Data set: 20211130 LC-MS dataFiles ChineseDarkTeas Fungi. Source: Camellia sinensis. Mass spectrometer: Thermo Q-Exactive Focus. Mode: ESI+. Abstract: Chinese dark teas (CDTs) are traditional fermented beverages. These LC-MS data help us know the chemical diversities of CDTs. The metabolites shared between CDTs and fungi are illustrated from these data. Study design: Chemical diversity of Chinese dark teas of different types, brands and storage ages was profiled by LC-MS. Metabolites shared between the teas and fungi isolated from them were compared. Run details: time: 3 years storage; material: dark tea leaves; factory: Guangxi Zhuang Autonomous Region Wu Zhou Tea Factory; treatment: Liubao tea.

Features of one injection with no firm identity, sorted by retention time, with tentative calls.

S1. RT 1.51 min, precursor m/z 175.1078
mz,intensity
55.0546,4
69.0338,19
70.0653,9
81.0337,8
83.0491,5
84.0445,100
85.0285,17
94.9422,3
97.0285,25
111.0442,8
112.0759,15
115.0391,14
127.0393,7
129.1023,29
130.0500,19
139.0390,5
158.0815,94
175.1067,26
Neutral losses: NH3 to 158.0815, C2H7N to 130.0500, CH2O2 to 129.1023, C3H9NO2 to 84.0445. Peaks explained: 158.0815 C7H12NO3+, 129.1023 C6H13N2O+, 97.0285 C5H5O2+, 84.0445 C4H6NO+. Likely Theanine, CCNC(=O)CCC(N)C(=O)O (C7H14N2O3, [M+H]+). Class: Carboxylic acids and derivatives.
Possible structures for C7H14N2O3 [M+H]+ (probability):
Theanine, CCNC(=O)CCC(N)C(=O)O 0.85
not listed 0.15

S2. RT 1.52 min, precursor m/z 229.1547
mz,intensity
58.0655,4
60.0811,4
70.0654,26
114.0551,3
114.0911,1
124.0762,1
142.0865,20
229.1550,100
Tentatively Tmap, CC(C(=O)N1CCCC1C(=O)[O-])[N+](C)(C)C or a related isomer (C11H21N2O3, [M]+). Class: Carboxylic acids and derivatives.
Possible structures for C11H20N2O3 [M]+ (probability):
Tmap, CC(C(=O)N1CCCC1C(=O)[O-])[N+](C)(C)C 0.45
not listed 0.55

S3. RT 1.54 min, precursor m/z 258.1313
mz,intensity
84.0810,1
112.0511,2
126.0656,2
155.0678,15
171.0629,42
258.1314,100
Composition C10H21NNaO5+; not identified further. This scan alone may not settle the call.

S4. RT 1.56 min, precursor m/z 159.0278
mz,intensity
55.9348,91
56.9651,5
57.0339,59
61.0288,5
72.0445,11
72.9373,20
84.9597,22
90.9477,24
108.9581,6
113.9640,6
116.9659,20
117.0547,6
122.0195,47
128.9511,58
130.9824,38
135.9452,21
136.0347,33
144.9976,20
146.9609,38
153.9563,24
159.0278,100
Likely inorganic or metal-containing ion.

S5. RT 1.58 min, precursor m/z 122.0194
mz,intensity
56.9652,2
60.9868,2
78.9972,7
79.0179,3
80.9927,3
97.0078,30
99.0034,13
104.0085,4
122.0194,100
Neutral losses: H2O to 104.0085. Formula: undetermined. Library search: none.

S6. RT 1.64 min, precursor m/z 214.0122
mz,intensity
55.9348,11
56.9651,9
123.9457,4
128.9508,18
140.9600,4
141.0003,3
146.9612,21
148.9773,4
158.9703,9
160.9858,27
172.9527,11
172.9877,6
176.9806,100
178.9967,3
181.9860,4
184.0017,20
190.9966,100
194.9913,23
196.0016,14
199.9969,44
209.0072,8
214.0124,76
Likely inorganic or metal-containing ion.

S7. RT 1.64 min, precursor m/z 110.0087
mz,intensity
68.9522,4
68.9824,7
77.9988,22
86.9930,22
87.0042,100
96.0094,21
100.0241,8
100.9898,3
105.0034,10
Likely magnesium adduct ion: MgC3H4NO2+.

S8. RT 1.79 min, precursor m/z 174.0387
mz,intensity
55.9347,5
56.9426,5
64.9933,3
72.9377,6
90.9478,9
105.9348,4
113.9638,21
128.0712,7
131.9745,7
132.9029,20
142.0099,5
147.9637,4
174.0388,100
Ion formula probably C5H5N5NaO+. Another ion of the same compound would help confirm this.

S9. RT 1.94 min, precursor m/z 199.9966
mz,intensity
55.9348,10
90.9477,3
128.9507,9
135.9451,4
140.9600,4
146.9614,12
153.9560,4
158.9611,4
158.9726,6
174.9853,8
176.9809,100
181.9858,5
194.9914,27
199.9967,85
Likely inorganic or metal-containing ion.

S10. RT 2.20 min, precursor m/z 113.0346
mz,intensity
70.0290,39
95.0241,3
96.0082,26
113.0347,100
Neutral losses: NH3 to 96.0082, HNCO to 70.0290. [M+H]+ of C4H4N2O2; probably Uracil, O=c1cc[nH]c(=O)[nH]1 or a near isomer. Class: Diazines.
Possible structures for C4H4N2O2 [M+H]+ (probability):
Uracil, O=c1cc[nH]c(=O)[nH]1 0.49
not listed 0.51

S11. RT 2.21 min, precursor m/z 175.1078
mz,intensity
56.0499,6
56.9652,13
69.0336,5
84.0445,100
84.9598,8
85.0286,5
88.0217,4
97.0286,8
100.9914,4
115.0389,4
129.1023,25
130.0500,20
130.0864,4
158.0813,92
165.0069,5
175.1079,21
Neutral losses: NH3 to 158.0813, C2H7N to 130.0500, CH2O2 to 129.1023, C3H9NO2 to 84.0445. Likely Theanine, CCNC(=O)CCC(N)C(=O)O (C7H14N2O3, [M+H]+). Class: Carboxylic acids and derivatives.
Possible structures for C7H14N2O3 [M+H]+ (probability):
Theanine, CCNC(=O)CCC(N)C(=O)O 0.87
not listed 0.13

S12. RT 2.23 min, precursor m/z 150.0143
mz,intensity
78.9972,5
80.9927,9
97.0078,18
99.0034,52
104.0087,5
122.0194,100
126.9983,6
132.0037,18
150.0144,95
Neutral losses: H2O to 132.0037, CO to 122.0194. Formula: undetermined. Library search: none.

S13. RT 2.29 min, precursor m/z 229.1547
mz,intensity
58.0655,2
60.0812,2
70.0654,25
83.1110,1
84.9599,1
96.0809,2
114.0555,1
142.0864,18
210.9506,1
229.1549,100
Tentatively Tmap, CC(C(=O)N1CCCC1C(=O)[O-])[N+](C)(C)C or a related isomer (C11H21N2O3, [M]+). Class: Carboxylic acids and derivatives.
Possible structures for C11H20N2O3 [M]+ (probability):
Tmap, CC(C(=O)N1CCCC1C(=O)[O-])[N+](C)(C)C 0.40
not listed 0.60

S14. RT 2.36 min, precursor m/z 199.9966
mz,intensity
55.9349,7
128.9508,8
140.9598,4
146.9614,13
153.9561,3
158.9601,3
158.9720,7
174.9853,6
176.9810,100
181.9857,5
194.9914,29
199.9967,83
Likely inorganic or metal-containing ion.

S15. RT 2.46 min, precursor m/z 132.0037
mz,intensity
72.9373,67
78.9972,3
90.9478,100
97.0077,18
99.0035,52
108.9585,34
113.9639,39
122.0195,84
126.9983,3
Likely inorganic or metal-containing ion.

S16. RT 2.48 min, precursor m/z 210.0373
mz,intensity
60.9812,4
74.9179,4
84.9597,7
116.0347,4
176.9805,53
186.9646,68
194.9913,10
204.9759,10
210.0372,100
Composition C7H9NNaO5+; not identified further. Another ion of the same compound would help confirm this. Much of the strong signal is not assigned to this ion.
